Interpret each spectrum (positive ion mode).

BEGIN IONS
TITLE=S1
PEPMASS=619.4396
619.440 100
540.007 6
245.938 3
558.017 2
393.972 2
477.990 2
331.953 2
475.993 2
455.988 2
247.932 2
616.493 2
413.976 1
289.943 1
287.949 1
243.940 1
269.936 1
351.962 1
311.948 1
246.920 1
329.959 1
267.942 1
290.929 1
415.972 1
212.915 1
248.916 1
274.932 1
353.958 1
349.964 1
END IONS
Ion formula probably C31H64NaO10+. This ion alone may not settle the call. Retention 417 s.

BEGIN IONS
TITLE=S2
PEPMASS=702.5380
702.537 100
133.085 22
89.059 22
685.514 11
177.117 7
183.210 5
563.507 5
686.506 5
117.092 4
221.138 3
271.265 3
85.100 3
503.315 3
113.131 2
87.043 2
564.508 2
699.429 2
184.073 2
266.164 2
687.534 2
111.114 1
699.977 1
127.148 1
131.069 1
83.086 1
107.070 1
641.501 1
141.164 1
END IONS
Ion formula probably C35H76NO12+. A better scan would help confirm this. Confidence 0.72. Retention 416 s.

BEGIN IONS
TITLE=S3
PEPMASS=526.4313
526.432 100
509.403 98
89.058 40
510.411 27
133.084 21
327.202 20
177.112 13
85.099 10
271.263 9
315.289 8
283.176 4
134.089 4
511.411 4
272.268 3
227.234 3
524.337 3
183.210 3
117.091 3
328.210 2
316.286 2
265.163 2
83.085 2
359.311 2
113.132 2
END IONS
Neutral losses: NH3 to 509.403. Ion formula probably C27H60NO8+. This ion alone may not settle the call. Confidence 0.87. Retention 420 s.

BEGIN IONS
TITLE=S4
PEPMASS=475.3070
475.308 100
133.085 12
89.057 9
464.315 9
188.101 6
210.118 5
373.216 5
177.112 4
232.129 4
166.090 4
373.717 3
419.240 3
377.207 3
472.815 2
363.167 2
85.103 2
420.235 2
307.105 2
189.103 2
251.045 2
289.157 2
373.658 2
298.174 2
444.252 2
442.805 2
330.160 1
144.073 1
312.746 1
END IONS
Ion formula probably C28H43O6+. A better scan would help confirm this. Retention 411 s.

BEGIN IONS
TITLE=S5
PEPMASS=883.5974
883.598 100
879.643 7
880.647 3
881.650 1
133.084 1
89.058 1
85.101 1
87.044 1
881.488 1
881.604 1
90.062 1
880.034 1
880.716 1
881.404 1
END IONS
Ion formula probably C43H88NaO16+. This ion alone may not settle the call. Retention 411 s.

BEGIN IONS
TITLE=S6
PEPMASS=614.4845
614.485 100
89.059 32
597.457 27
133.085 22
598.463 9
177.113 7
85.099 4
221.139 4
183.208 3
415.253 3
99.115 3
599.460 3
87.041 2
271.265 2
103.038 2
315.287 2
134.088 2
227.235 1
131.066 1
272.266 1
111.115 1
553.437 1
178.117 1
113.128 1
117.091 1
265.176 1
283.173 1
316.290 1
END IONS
Neutral losses: NH3 to 597.457. Likely formula C31H64O10 ([M+NH4]+, ion C31H68NO10+). Class: Organooxygen compounds. A better scan would help confirm this. Confidence 0.76. Retention 417 s.
Candidates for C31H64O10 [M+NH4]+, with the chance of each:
- CCCCCCCCCCCCCOCCOCCOCCOCCOCCOCCOCCOCCOCCO, p=0.35
- CC(C)CCCCCCCCCCOCCOCCOCCOCCOCCOCCOCCOCCOCCO, p=0.03
- other, p=0.62

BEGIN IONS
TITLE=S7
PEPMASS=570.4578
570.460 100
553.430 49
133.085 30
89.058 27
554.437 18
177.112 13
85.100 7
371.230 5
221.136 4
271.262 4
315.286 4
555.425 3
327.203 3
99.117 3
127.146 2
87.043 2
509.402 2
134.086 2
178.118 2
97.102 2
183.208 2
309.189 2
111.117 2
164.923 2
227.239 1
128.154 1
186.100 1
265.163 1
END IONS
Neutral losses: NH3 to 553.430. Ion formula probably C29H64NO9+. A better scan would help confirm this. Confidence 0.73. Retention 418 s.

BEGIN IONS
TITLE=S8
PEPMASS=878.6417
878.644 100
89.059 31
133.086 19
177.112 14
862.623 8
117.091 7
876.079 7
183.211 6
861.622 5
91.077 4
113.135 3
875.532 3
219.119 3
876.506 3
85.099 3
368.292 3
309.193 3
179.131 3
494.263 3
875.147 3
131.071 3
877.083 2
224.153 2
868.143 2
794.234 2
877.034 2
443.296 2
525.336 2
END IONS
Ion formula probably C43H92NO16+. Confidence 0.65. Retention 412 s.
Candidates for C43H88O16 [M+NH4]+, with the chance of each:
- CCCCCCCCCCCCCOCCOCCOCCOCCOCCOCCOCCOCCOCCOCCOCCOCCOCCOCCOCCO, p=0.21
- other, p=0.79

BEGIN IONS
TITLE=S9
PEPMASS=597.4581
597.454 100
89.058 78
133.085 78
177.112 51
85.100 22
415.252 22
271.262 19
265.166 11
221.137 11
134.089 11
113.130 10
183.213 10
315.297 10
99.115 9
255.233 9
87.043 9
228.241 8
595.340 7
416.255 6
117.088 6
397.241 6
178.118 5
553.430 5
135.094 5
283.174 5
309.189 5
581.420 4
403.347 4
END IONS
Main product ions: 415.252 C18H39O10+, 271.262 C17H35O2+, 133.085 C6H13O3+, 85.100 C6H13+. Likely formula C31H64O10 ([M+H]+, ion C31H65O10+). Class: Organooxygen compounds. Confidence 0.95. Retention 417 s.
Candidates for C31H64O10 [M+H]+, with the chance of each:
- CCCCCCCCCCCCCOCCOCCOCCOCCOCCOCCOCCOCCOCCO, p=0.26
- CC(C)CCCCCCCCCCOCCOCCOCCOCCOCCOCCOCCOCCOCCO, p=0.04
- CCCCCCCCCCC(C)COCCOCCOCCOCCOCCOCCOCCOCCOCCO, p=0.03
- other, p=0.67

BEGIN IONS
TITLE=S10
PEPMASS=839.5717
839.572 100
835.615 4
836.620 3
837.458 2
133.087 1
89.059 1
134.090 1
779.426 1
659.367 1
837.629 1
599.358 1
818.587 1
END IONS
Ion formula probably C41H84NaO15+. This ion alone may not settle the call. Retention 413 s.

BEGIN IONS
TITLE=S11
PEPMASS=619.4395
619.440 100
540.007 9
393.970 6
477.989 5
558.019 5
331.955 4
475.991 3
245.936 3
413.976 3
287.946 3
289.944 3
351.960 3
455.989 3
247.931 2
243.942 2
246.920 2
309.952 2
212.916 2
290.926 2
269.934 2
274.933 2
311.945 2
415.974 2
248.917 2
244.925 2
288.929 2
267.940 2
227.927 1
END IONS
Ion formula probably C31H64NaO10+. This ion alone may not settle the call. Retention 416 s.

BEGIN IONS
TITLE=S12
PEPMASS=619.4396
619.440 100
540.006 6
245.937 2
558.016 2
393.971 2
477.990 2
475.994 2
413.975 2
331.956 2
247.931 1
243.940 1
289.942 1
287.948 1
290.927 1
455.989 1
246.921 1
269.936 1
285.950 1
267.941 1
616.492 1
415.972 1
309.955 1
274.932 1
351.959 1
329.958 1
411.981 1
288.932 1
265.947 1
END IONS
Ion formula probably C31H64NaO10+. This ion alone may not settle the call. Retention 418 s.

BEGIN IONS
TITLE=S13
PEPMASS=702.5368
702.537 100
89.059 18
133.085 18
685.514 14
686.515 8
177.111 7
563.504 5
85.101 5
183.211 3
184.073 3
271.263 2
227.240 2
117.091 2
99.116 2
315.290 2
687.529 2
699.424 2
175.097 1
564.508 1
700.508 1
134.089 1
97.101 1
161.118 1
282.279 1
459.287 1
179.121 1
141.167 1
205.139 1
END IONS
[M+NH4]+ of C35H72O12; a weak lead is CCCCCCCCCCCCCOCCOCCOCCOCCOCCOCCOCCOCCOCCOCCOCCO or something close to it. Class: Organooxygen compounds. Confidence 0.51. Retention 415 s.
Candidates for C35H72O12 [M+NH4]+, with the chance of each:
- CCCCCCCCCCCCCOCCOCCOCCOCCOCCOCCOCCOCCOCCOCCOCCO, p=0.41
- CC(C)CCCCCCCCCCOCCOCCOCCOCCOCCOCCOCCOCCOCCOCCOCCO, p=0.07
- other, p=0.52

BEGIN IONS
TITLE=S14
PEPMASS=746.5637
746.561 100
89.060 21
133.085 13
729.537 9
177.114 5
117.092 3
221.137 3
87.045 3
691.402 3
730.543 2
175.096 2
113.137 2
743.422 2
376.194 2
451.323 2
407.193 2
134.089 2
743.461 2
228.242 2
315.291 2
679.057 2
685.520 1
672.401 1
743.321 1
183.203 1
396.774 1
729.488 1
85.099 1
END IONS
Neutral losses: NH3 to 729.537. Ion formula probably C37H80NO13+. Confidence 0.75. Retention 416 s.

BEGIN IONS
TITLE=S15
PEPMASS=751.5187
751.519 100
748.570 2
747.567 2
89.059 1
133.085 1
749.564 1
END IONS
Ion formula C37H76NaO13+; adduct and structure open. This ion alone may not settle the call. Retention 414 s.

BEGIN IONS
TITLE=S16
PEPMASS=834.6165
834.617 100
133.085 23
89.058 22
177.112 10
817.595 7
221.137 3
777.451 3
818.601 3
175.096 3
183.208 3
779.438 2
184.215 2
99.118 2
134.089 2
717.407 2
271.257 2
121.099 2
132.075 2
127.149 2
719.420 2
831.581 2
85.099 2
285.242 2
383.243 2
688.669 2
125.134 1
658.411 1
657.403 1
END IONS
Likely formula C41H84O15 ([M+NH4]+, ion C41H88NO15+). A better scan would help confirm this. Confidence 0.70. Retention 413 s.
Candidates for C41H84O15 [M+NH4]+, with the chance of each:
- CCCCCCCCCCCCCOCCOCCOCCOCCOCCOCCOCCOCCOCCOCCOCCOCCOCCOCCO, p=0.30
- other, p=0.70

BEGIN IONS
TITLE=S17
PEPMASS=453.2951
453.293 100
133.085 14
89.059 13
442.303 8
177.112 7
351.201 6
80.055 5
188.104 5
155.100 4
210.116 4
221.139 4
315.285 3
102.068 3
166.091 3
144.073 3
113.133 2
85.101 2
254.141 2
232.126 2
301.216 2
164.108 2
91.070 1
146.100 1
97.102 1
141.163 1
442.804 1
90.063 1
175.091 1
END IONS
Low-mass fragments fit 97.102 C7H13+, 89.059 C4H9O2+, 85.101 C6H13+. Possible markers: 89.059 (polyethylene glycol unit). Retention 411 s.

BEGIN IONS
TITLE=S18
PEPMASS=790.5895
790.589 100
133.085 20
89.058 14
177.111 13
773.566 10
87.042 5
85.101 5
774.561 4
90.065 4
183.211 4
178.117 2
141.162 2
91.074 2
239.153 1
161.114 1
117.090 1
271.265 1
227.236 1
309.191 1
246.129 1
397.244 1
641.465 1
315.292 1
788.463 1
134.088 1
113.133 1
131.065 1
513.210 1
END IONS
Ion formula C39H84NO14+; adduct and structure open. A better scan would help confirm this. Retention 413 s.

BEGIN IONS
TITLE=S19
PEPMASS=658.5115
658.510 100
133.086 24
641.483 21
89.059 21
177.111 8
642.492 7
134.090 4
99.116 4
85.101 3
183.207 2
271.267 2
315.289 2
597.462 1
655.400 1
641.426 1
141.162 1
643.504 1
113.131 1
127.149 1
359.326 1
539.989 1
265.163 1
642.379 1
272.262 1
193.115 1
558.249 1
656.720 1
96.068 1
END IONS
Neutral losses: NH3 to 641.483. Peaks explained: 641.483 C33H69O11+, 133.086 C6H13O3+, 89.059 C4H9O2+. [M+NH4]+ of C33H68O11; a weak lead is C13-Alcohol-10-ethoxylate, CCCCCCCCCCCCCOCCOCCOCCOCCOCCOCCOCCOCCOCCOCCO or something close to it. Class: Organooxygen compounds. Confidence 0.52. Retention 417 s.
Candidates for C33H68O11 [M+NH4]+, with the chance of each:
- C13-Alcohol-10-ethoxylate, CCCCCCCCCCCCCOCCOCCOCCOCCOCCOCCOCCOCCOCCOCCO, p=0.40
- CC(C)CCCCCCCCCCOCCOCCOCCOCCOCCOCCOCCOCCOCCOCCO, p=0.07
- other, p=0.53

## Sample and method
Organism: Homo sapiens
Acquired on: maXis impact HD
Sample: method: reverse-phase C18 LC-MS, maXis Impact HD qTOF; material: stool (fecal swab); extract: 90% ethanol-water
Dataset: American Gut Phase 1 - Metabolomics
